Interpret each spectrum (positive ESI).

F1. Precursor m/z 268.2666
Big peaks [>40%]: 268.2635 [precursor]
Mid-size peaks [10-40%]: 211.2048 [C14H27O+ (loss of C3H7N)]
Small peaks [<10%]: 109.1023 [C8H13+]	110.1075	120.0828	135.1040
Result: Best ion formula, uncertain: C17H34NO+. A better scan would help confirm this. Retention 6.7 min.

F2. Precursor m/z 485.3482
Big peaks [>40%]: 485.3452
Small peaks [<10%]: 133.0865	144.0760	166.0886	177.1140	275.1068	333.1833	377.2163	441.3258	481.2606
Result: [M+H]+ of C27H48O7; best candidate, uncertain: CCCCCCCCCc1ccc(OCCOCCOCCOCCOCCOCCO)cc1. Retention 9.5 min.

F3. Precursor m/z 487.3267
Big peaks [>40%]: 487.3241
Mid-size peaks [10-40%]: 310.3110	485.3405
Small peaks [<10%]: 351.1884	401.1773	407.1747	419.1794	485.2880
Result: Best ion formula, uncertain: C24H48NaO8+. Another ion of the same compound would help confirm this. Retention 8.1 min.

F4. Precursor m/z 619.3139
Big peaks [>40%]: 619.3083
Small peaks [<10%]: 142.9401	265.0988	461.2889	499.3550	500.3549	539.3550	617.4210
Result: Candidate ion formulas, none certain: C27H53N2NaO8PS+, score 0.18. Retention 7.8 min.

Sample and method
Species named by the depositors: Homo sapiens
Instrument: maXis
Health: no asthma
Material: child mattress dust
Study: Mattress Dust
Tags: asthma
